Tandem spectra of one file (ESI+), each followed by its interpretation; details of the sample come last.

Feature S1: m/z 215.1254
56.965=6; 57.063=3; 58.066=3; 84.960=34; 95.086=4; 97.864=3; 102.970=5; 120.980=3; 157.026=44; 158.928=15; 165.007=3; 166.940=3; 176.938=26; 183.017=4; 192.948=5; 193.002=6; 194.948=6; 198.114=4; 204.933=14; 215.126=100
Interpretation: Reads as inorganic or metal-containing ion. A better scan would help confirm this. It comes off at 121 s.

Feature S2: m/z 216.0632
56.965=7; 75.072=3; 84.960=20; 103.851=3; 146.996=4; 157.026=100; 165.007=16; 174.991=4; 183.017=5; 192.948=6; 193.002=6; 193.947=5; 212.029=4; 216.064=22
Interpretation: [M+Na]+ of C10H11NO3, probably Phenylacetylglycine, O=C(O)CNC(=O)Cc1ccccc1. Likely class: Carboxylic acids and derivatives. This ion alone may not settle the call. It comes off at 122 s.
Fragment ions: 216.064 C10H11NNaO3+ (precursor); 157.026 C8H6NaO2+ (loss of C2H5NO)

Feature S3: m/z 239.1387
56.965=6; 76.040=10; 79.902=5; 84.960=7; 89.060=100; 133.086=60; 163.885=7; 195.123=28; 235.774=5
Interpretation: Ion C12H19N2O3+, likely [M+H]+ of C12H18N2O3; structure open. Likely class: Carboxylic acids and derivatives. A better scan would help confirm this. It comes off at 122 s.
Fragment ions: 76.040 C2H6NO2+

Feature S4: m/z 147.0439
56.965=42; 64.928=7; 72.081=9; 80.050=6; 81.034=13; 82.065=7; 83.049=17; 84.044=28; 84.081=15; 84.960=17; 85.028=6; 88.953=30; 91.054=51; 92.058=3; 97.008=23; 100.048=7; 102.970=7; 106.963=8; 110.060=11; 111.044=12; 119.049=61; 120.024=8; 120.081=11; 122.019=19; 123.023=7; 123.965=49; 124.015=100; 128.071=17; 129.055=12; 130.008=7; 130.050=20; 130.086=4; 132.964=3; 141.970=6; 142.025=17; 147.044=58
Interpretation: Mass differences fit CO to 119.049. Low-mass fragments fit 91.054 C7H7+, 84.081 C5H10N+, 84.044 C4H6NO+, 83.049 C5H7O+, 82.065 C5H8N+, 81.034 C5H5O+, 72.081 C4H10N+. Possible markers: 91.054 (benzyl or tropylium), 84.044 (glutamate or glutamine fragment). It comes off at 123 s.

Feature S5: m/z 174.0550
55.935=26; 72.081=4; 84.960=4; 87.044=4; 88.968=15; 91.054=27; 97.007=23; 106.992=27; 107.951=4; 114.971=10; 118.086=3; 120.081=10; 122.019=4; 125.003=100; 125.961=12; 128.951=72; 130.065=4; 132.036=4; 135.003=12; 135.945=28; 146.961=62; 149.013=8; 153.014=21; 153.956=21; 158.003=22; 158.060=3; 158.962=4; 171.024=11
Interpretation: Composition C10H8NO2+; not identified further. A better scan would help confirm this. Much of the strong signal is not assigned to this ion. It comes off at 123 s.

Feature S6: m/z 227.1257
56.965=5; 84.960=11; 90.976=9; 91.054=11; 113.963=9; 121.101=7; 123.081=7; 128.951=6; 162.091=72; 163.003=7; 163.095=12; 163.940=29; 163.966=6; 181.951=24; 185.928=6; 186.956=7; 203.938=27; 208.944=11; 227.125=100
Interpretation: Reads as inorganic or metal-containing ion. It comes off at 125 s.

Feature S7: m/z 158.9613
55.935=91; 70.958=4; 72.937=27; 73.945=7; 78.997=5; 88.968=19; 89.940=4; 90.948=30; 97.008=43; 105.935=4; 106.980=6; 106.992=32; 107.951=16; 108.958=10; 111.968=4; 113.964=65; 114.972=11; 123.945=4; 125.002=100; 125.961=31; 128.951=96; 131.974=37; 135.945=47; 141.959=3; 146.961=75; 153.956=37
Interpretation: Reads as inorganic or metal-containing ion. It comes off at 127 s.

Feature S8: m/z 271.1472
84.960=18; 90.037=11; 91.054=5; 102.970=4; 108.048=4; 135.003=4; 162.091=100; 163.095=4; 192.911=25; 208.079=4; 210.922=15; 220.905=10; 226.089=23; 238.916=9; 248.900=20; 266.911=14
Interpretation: Mass differences fit C2H7N to 226.089. Ranked ion formulas (unconfirmed): C13H23N2O2S+ (38% of fragment height). It comes off at 127 s.

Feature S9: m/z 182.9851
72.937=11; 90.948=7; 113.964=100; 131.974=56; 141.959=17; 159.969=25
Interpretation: Reads as inorganic or metal-containing ion. It comes off at 127 s.

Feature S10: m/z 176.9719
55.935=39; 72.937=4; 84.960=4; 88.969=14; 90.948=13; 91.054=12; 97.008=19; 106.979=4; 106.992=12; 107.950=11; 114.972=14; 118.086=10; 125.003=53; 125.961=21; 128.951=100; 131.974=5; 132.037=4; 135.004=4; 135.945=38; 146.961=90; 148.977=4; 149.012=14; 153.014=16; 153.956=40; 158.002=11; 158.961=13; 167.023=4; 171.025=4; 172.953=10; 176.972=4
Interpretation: Reads as inorganic or metal-containing ion. It comes off at 127 s.

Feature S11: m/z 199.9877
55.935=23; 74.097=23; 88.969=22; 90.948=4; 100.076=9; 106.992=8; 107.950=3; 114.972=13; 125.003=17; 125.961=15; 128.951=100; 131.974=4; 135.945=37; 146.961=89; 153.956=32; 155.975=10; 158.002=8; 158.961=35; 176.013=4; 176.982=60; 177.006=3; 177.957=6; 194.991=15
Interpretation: Reads as inorganic or metal-containing ion. It comes off at 129 s.

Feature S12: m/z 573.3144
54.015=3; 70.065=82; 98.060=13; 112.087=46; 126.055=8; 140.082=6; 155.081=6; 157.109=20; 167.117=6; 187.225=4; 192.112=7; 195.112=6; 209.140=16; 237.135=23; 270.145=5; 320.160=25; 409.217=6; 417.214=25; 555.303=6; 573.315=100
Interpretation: Tentatively NC(N)=NCCCC(N)C(=O)N1CCCC1C(=O)N1CCCC1C(=O)NCC(=O)NC(Cc1ccccc1)C(=O)O or a related isomer (C27H40N8O6, [M+H]+). Likely class: Polypeptides. It comes off at 129 s.
Fragment ions: 573.315 C27H41N8O6+ (precursor); 555.303 C27H39N8O5+ (loss of H2O); 417.214 C21H29N4O5+; 320.160 C16H22N3O4+; 237.135 C11H17N4O2+; 209.140 C10H17N4O+; 195.112 C10H15N2O2+; 192.112 C10H14N3O+; 167.117 C9H15N2O+; 157.109 C6H13N4O+; 155.081 C7H11N2O2+; 140.082 C6H10N3O+; 126.055 C6H8NO2+; 112.087 C5H10N3+; 98.060 C5H8NO+; 70.065 C4H8N+
Candidates for C27H40N8O6 [M+H]+, with the chance of each: NC(N)=NCCCC(N)C(=O)N1CCCC1C(=O)N1CCCC1C(=O)NCC(=O)NC(Cc1ccccc1)C(=O)O (64%); other (36%)

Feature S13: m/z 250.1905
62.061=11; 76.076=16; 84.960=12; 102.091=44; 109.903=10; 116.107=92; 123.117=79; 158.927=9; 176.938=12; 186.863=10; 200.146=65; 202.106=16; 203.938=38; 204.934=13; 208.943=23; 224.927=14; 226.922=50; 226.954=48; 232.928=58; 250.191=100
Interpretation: Low-mass fragments fit 123.117 C9H15+, 102.091 C5H12NO+, 76.076 C3H10NO+, 62.061 C2H8NO+. It comes off at 130 s.

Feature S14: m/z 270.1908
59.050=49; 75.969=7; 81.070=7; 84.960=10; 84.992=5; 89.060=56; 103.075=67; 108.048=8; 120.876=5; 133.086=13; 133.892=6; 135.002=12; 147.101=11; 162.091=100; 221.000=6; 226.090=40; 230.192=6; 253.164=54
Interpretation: Composition C11H28NO6+; not identified further. Likely class: Organooxygen compounds. It comes off at 130 s.
Fragment ions: 253.164 C11H25O6+ (loss of NH3); 147.101 C7H15O3+; 133.086 C6H13O3+; 103.075 C5H11O2+; 89.060 C4H9O2+; 84.992 C3HO3+; 81.070 C6H9+; 59.050 C3H7O+

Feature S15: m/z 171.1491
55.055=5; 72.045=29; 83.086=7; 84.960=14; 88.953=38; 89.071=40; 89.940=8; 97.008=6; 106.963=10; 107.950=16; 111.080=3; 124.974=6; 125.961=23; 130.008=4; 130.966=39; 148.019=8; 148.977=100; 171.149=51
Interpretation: Best ion formula, uncertain: C9H19N2O+. Much of the strong signal is not assigned to this ion. It comes off at 131 s.
